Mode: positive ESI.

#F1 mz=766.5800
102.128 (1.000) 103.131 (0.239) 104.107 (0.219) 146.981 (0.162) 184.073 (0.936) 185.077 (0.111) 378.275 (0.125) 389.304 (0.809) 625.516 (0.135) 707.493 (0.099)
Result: Low-mass fragments fit 104.107 C5H14NO+, 102.128 C6H16N+. Eluted at 3507 s.

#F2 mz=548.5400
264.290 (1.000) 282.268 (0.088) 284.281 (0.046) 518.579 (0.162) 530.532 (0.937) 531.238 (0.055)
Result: Ion formula C36H70NO2+; adduct and structure open. This scan alone may not settle the call. Much of the strong signal is not assigned to this ion. Eluted at 3516 s.

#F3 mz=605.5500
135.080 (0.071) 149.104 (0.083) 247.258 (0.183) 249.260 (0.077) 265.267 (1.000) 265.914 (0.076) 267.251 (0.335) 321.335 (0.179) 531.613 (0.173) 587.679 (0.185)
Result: Tentative composition C39H73O4+. This scan alone may not settle the call. Eluted at 3516 s.

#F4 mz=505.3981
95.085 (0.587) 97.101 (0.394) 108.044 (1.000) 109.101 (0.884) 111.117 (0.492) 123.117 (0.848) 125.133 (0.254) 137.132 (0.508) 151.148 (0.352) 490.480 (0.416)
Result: Ranked ion formulas (unconfirmed): C30H53N2O4+ 0.44. Low-mass fragments fit 137.132 C10H17+, 123.117 C9H15+, 111.117 C8H15+, 109.101 C8H13+, 95.085 C7H11+. Eluted at 3531 s.

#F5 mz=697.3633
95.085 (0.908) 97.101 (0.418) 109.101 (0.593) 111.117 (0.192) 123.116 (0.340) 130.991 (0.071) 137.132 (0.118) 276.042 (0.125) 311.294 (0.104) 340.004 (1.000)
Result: Low-mass fragments fit 123.116 C9H15+, 111.117 C8H15+, 109.101 C8H13+, 97.101 C7H13+, 95.085 C7H11+. Eluted at 3533 s.

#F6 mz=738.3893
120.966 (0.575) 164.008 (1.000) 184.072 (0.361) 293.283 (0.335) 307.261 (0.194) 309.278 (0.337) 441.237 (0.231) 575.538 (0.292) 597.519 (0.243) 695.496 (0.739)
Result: No annotation. Eluted at 3550 s.

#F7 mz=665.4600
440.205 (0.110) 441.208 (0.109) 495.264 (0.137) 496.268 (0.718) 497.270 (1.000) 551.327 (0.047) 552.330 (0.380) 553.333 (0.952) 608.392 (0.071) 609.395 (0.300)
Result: Ranked ion formulas (unconfirmed): C38H65O9+ 0.60. If right, neutral C38H64O9, [M+H]+. If C38H65O9+: assigned ions: 609.395 C34H57O9+, 553.333 C30H49O9+, 497.270 C26H41O9+. Eluted at 3554 s.

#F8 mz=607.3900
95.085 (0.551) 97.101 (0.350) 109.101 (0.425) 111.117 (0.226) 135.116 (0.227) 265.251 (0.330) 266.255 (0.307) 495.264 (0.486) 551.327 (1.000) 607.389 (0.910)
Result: Fragments: 551.327 C34H48O4P+, 95.085 C7H11+. Ion C38H56O4P+, likely [M+H]+ of C38H55O4P; structure open. Confidence 0.79. Eluted at 3561 s.
Candidates for C38H55O4P [M+H]+, with the chance of each: CC(C)(C)c1ccc(OP(=O)(Oc2ccc(C(C)(C)C)cc2C(C)(C)C)Oc2ccc(C(C)(C)C)cc2C(C)(C)C)cc1 (in silico) (15%) | (2-tert-butylphenyl) bis(2,4-ditert-butylphenyl) phosphate, CC(C)(C)c1ccc(OP(=O)(Oc2ccccc2C(C)(C)C)Oc2ccc(C(C)(C)C)cc2C(C)(C)C)c(C(C)(C)C)c1 (6%) | not listed (79%)

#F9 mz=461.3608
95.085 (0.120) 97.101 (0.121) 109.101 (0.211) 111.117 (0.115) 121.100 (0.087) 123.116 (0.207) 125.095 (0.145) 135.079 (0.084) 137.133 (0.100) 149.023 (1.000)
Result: Fragments: 149.023 C8H5O3+, 125.095 C8H13O+, 123.116 C9H15+, 109.101 C8H13+, 97.101 C7H13+, 95.085 C7H11+. Ion C29H49O4+, likely [M+H]+ of C29H48O4; structure open. Confidence 0.71. Eluted at 3564 s.

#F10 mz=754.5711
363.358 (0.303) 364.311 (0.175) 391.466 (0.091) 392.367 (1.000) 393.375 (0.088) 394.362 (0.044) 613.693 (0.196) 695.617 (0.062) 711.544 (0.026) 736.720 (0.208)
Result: Ion formula C43H81NO7P+; adduct and structure open. This scan alone may not settle the call. Eluted at 3572 s.

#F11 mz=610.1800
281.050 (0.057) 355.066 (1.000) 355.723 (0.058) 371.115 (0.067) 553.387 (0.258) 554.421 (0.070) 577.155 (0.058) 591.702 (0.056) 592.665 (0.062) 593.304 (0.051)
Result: Reads as siloxane background ion. This scan alone may not settle the call. Confidence 0.93. Eluted at 3574 s.

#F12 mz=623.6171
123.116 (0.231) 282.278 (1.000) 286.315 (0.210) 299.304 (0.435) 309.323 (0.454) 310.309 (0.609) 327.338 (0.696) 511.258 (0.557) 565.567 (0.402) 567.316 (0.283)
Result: Peaks explained: 565.567 C36H73N2O2+, 327.338 C20H43N2O+, 310.309 C20H40NO+, 299.304 C18H39N2O+, 282.278 C18H36NO+, 123.116 C9H15+. Tentative composition C38H79N4O2+. Confidence 0.51. Eluted at 3597 s.
Candidates for C38H78N4O2 [M+H]+, with the chance of each: CCCCCCCCCCCCCCCC(=O)NCCNCCNCCNC(=O)CCCCCCCCCCCCCCC (39%) | not listed (61%)

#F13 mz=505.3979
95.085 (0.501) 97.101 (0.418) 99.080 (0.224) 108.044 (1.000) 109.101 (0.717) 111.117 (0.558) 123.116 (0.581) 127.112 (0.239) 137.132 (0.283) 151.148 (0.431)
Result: Ranked ion formulas (unconfirmed): C30H53N2O4+ 0.83. If right, neutral C30H52N2O4, [M+H]+. If C30H53N2O4+: main product ions: 123.116 C9H15+, 111.117 C8H15+, 109.101 C8H13+, 108.044 C6H6NO+. Eluted at 3598 s.

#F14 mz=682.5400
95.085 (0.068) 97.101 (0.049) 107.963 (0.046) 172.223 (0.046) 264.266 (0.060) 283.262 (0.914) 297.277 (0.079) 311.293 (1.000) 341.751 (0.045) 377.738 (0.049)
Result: Ranked ion formulas (unconfirmed): C43H72NO5+ 0.21. Low-mass fragments fit 95.085 C7H11+. Eluted at 3599 s.

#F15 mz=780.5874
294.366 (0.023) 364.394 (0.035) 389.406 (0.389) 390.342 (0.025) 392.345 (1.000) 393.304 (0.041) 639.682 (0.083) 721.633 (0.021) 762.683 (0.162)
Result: Tentative composition C45H83NO7P+. Confidence 0.71. Eluted at 3605 s.

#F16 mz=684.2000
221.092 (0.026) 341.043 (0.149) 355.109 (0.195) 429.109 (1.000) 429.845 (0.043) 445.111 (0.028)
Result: Reads as siloxane background ion. This scan alone may not settle the call. Confidence 0.93. Eluted at 3626 s.

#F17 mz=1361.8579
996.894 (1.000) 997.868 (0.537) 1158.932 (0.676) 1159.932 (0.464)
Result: Tentatively CCCCCCCCCCCCCC=CC(O)C(COC1OC(CO)C(OC2OC(CO)C(OC3OC(CO)C(O)C(O)C3NC(C)=O)C(OC3OC(CO)C(O)C(O)C3O)C2O)C(O)C1O)NC(=O)CCCCCCCCCCCCCCCCCCCCCCC or a related isomer (C68H126N2O23, [M+Na]+). This scan alone may not settle the call. Confidence 0.51. Eluted at 3630 s.

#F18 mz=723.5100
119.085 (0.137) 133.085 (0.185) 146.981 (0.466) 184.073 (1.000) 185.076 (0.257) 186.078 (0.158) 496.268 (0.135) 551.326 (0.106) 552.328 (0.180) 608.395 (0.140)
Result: Low-mass fragments fit 119.085 C9H11+. Eluted at 3630 s.

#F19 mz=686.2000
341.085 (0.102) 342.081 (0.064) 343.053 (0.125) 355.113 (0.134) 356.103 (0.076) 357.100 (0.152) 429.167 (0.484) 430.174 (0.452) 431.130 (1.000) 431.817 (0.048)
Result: Reads as siloxane background ion. This scan alone may not settle the call. Confidence 0.93. Eluted at 3633 s.

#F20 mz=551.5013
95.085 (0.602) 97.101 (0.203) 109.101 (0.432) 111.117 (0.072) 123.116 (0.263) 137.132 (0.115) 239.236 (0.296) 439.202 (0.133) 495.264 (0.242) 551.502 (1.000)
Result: Fragment formulas: 239.236 C16H31O+, 109.101 C8H13+, 95.085 C7H11+. Ion formula C35H67O4+; adduct and structure open. Class: Glycerolipids. Confidence 1.00. Eluted at 3641 s.

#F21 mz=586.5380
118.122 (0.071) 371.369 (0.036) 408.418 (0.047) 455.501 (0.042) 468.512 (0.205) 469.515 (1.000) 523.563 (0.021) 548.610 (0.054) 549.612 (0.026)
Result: Tentative composition C35H72NO5+. This scan alone may not settle the call. Eluted at 3642 s.

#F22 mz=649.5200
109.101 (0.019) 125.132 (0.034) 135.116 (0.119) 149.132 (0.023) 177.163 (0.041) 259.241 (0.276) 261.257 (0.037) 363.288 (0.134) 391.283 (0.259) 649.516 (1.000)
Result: Low-mass fragments fit 149.132 C11H17+, 135.116 C10H15+, 125.132 C9H17+, 109.101 C8H13+. Eluted at 3648 s.

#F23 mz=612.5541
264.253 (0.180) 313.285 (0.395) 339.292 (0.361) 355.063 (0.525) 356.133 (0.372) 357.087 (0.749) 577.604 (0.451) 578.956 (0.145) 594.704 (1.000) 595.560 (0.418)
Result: Tentative composition C37H74NO5+. Much of the strong signal is not assigned to this ion. Eluted at 3654 s.

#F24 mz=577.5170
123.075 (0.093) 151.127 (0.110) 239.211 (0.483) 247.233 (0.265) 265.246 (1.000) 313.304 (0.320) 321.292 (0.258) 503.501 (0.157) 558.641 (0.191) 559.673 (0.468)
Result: Ion formula C37H69O4+; adduct and structure open. This scan alone may not settle the call. Eluted at 3661 s.

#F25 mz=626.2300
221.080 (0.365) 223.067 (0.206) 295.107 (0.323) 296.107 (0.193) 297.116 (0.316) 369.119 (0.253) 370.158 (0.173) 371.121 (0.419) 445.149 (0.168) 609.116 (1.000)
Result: Reads as siloxane background ion. This scan alone may not settle the call. Confidence 0.93. Eluted at 3667 s.

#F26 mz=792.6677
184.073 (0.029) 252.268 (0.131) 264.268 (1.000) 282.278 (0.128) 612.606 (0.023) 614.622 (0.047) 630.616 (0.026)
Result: Fragments: 282.278 C18H36NO+, 264.268 C18H34N+, 252.268 C17H34N+. A weak lead: HexCer 42:2;O2, C48H91NO8, [M+H-H2O]+. Confidence 0.58. Eluted at 3668 s.

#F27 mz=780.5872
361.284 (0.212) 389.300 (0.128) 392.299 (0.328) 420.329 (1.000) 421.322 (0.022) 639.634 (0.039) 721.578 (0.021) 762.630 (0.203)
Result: Ion formula C45H83NO7P+; adduct and structure open. This scan alone may not settle the call. Eluted at 3670 s.

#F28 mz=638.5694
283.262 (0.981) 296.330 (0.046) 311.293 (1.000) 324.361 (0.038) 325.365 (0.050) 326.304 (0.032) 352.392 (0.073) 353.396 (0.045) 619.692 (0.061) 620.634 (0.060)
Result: Tentative composition C39H76NO5+. Eluted at 3682 s.

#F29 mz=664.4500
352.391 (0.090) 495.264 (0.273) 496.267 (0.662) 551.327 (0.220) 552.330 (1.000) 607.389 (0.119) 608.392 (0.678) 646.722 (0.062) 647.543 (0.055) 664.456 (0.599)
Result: Ranked ion formulas (unconfirmed): C34H67NO9P+ 0.26. Eluted at 3684 s.

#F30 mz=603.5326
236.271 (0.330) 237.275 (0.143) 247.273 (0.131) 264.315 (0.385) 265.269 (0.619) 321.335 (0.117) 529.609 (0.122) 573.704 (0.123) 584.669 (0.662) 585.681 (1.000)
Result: Ion formula C39H71O4+; adduct and structure open. This scan alone may not settle the call. Much of the strong signal is not assigned to this ion. Eluted at 3689 s.

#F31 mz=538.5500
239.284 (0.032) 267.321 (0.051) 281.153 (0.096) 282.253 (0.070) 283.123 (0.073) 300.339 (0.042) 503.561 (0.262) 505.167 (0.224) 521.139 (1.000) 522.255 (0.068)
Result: Tentative composition C35H72NO2+. This scan alone may not settle the call. Much of the strong signal is not assigned to this ion. Eluted at 3697 s.

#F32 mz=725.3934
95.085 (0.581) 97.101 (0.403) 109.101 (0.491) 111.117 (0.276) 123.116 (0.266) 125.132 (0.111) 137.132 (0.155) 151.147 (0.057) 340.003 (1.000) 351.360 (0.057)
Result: Low-mass fragments fit 123.116 C9H15+, 111.117 C8H15+, 109.101 C8H13+, 97.101 C7H13+, 95.085 C7H11+. Eluted at 3700 s.

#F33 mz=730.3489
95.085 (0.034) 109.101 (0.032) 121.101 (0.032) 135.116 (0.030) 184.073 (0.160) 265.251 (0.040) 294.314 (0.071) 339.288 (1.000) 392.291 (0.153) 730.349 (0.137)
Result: Ranked ion formulas (unconfirmed): C31H56NO18+ 0.10. Eluted at 3706 s.

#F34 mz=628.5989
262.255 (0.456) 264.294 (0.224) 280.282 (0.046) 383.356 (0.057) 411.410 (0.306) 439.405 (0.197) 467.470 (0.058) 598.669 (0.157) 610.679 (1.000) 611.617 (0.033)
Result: Ion formula C42H78NO2+; adduct and structure open. This scan alone may not settle the call. Much of the strong signal is not assigned to this ion. Eluted at 3712 s.

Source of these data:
Sample origin: Homo sapiens
Mass spectrometer: LTQ Orbitrap Velos
Method: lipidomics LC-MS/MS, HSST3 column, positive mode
Time: 0 h
Treatment: icMERS-CoV infection
Material: primary lung fibroblasts
Dataset: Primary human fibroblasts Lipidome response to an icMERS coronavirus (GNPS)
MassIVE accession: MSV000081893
